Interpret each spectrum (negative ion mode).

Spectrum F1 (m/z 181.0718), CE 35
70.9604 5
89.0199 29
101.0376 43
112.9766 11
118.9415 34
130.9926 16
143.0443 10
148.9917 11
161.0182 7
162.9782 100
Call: Ion formula probably C6H13O6-. This scan alone may not settle the call. Some main peaks are unassigned, so the spectrum may be mixed. The spectrum may be mixed. Retention time: 75.4 min.

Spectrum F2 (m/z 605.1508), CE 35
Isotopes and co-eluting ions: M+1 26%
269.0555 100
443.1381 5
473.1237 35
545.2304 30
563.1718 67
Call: Composition C28H29O15-; not identified further. This scan alone may not settle the call. Some main peaks are unassigned, so the spectrum may be mixed. Retention time: 76.4 min.

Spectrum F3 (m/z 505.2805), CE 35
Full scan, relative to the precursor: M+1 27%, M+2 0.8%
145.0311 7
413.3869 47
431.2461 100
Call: Ion formula probably C28H41O8-. Retention time: 77.7 min.

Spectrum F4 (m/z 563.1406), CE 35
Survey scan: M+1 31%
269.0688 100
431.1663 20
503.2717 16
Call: Composition C26H27O14-; not identified further. This scan alone may not settle the call. Retention time: 77.5 min.

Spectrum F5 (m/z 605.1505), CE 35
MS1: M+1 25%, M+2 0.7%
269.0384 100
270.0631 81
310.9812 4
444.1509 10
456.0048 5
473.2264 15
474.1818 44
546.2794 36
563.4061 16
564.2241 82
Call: Ion formula probably C28H29O15-. This scan alone may not settle the call. Some main peaks are unassigned, so the spectrum may be mixed. Retention time: 77.4 min.

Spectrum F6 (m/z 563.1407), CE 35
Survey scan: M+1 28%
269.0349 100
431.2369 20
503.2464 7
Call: Composition C26H27O14-; not identified further. This scan alone may not settle the call. Some main peaks are unassigned, so the spectrum may be mixed. Retention time: 76.3 min.

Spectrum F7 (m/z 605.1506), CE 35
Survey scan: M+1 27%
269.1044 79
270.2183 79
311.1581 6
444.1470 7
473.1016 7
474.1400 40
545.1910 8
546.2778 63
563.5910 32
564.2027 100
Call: Ion formula probably C28H29O15-. This scan alone may not settle the call. Some main peaks are unassigned, so the spectrum may be mixed. Retention time: 76.7 min.

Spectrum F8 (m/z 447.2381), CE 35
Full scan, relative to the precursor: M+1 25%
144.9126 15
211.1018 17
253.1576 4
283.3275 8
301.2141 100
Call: Ion formula probably C25H35O7-. This scan alone may not settle the call. Some main peaks are unassigned, so the spectrum may be mixed. Retention time: 76.1 min.

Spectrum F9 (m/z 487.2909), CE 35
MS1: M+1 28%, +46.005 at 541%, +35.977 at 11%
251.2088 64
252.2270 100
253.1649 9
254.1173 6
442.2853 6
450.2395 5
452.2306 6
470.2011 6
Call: Ion formula probably C25H43O9-. This scan alone may not settle the call. Some main peaks are unassigned, so the spectrum may be mixed. Retention time: 78.0 min.

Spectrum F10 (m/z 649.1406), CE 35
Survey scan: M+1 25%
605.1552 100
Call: Ranked ion formulas (unconfirmed): C22H34O20P- 0.15. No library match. Retention time: 77.6 min.

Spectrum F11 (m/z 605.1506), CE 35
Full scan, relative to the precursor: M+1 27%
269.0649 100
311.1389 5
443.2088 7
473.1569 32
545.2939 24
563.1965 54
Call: Ion formula probably C28H29O15-. This scan alone may not settle the call. Some main peaks are unassigned, so the spectrum may be mixed. Retention time: 77.1 min.

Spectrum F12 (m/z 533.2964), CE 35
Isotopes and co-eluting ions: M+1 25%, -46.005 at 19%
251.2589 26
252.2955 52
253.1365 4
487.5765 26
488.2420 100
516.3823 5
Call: Ion formula probably C26H45O11-. This ion alone may not settle the call. Some main peaks are unassigned, so the spectrum may be mixed. Retention time: 77.9 min.

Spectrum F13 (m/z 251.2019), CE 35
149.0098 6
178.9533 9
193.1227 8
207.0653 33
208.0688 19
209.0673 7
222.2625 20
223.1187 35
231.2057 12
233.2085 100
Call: Ion formula probably C16H27O2-. This ion alone may not settle the call. The spectrum may be mixed. Retention time: 77.9 min.

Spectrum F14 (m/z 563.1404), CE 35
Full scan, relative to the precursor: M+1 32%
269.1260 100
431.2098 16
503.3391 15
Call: Ion formula probably C26H27O14-. This scan alone may not settle the call. Retention time: 75.7 min.

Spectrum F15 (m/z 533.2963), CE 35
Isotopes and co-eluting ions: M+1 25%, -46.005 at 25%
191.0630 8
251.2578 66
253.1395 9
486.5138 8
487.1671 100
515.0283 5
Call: Ion formula probably C26H45O11-. This ion alone may not settle the call. Some main peaks are unassigned, so the spectrum may be mixed. Retention time: 77.7 min.

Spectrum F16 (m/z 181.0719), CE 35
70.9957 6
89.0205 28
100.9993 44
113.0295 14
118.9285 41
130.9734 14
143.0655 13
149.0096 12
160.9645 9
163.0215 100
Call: Ion formula probably C6H13O6-. This scan alone may not settle the call. Some main peaks are unassigned, so the spectrum may be mixed. The spectrum may be mixed. Retention time: 76.0 min.

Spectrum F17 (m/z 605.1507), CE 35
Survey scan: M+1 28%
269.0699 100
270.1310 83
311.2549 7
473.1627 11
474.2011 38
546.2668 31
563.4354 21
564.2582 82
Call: Ion formula probably C28H29O15-. Some main peaks are unassigned, so the spectrum may be mixed. Retention time: 77.3 min.

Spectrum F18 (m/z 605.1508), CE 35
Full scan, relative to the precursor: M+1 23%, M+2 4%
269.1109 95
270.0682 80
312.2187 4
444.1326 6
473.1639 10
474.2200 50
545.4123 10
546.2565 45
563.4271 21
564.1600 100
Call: Ion formula probably C28H29O15-. This scan alone may not settle the call. Some main peaks are unassigned, so the spectrum may be mixed. Retention time: 77.9 min.

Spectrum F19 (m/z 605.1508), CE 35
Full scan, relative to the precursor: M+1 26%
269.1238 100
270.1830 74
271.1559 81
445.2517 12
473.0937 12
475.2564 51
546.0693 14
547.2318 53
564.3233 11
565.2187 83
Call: Ion formula probably C28H29O15-. Retention time: 77.2 min.

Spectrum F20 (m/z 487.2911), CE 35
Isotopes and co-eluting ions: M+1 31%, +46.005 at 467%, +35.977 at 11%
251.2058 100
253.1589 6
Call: Ion formula probably C25H43O9-. This scan alone may not settle the call. Some main peaks are unassigned, so the spectrum may be mixed. Retention time: 77.8 min.

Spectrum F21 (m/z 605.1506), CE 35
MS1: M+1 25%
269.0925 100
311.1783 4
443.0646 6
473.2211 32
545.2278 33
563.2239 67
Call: Ion formula probably C28H29O15-. This scan alone may not settle the call. Some main peaks are unassigned, so the spectrum may be mixed. Retention time: 77.7 min.

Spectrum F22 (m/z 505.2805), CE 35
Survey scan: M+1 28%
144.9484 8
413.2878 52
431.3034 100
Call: Ion formula probably C28H41O8-. This scan alone may not settle the call. Some main peaks are unassigned, so the spectrum may be mixed. Retention time: 77.1 min.

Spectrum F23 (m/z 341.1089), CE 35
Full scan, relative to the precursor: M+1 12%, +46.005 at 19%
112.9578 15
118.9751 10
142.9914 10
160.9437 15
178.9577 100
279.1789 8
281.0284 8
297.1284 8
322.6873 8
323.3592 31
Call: Ion formula probably C12H21O11-. This scan alone may not settle the call. Some main peaks are unassigned, so the spectrum may be mixed. Retention time: 75.2 min.

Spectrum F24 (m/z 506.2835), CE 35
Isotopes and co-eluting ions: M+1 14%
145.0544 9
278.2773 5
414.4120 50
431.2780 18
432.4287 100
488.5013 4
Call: Ion formula probably C28H41O8-. What was isolated is the M+1 isotope of that ion. Retention time: 77.7 min.

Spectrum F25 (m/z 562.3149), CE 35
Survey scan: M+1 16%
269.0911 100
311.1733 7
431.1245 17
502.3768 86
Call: Ion formula probably C27H49NO9P-. Some main peaks are unassigned, so the spectrum may be mixed. Retention time: 76.8 min.

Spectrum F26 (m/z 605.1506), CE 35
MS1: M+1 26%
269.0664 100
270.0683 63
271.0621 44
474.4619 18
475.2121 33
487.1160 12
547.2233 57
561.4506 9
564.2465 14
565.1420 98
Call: Ion formula probably C28H29O15-. This scan alone may not settle the call. Some main peaks are unassigned, so the spectrum may be mixed. Retention time: 75.4 min.

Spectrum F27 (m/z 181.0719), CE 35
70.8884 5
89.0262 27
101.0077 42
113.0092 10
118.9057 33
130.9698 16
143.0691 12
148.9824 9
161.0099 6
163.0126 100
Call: Ion formula probably C6H13O6-. This scan alone may not settle the call. Some main peaks are unassigned, so the spectrum may be mixed. The spectrum may be mixed. Retention time: 77.2 min.

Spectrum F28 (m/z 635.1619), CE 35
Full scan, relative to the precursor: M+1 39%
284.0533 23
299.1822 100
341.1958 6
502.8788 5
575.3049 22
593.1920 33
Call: Ion formula probably C29H31O16-. Retention time: 75.6 min.

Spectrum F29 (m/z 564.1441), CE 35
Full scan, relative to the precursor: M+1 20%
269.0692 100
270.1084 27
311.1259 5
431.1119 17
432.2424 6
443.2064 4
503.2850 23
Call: Composition C26H27O14-; not identified further. What was isolated is the M+1 isotope of that ion. Retention time: 77.2 min.

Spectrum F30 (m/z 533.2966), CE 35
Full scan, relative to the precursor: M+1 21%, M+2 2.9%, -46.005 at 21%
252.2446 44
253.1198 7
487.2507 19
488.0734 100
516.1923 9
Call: Ion formula probably C26H45O11-. This ion alone may not settle the call. Some main peaks are unassigned, so the spectrum may be mixed. Retention time: 77.8 min.

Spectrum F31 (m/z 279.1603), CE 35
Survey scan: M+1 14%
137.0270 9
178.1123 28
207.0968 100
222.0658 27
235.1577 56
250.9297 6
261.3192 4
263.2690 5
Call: Ion formula probably C16H23O4-. This scan alone may not settle the call. Some main peaks are unassigned, so the spectrum may be mixed. Retention time: 77.5 min.

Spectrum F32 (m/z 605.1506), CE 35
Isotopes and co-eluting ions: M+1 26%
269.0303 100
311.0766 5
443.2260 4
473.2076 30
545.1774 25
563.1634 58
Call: Ion formula probably C28H29O15-. This scan alone may not settle the call. Some main peaks are unassigned, so the spectrum may be mixed. Retention time: 75.3 min.

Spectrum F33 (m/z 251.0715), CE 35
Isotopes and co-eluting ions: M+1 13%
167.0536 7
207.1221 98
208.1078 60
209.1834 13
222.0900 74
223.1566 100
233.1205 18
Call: Composition C16H11O3-; not identified further. This scan alone may not settle the call. Retention time: 76.1 min.

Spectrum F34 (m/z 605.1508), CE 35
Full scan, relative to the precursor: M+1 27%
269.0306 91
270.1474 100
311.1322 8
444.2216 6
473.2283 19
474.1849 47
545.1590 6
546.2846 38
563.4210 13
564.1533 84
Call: Composition C28H29O15-; not identified further. This scan alone may not settle the call. Retention time: 76.2 min.

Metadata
Listed for the study as a whole: Petroselinum crispum, blank sample
Mass spectrometer: LTQ-FT (Thermo Fisher Scientific)
Sample metadata: treatment: greenhouse grown, 15N labeled; organism: Petroselinum crispum; cultivar: Paramount
Project: LC-MS analysis of parsley
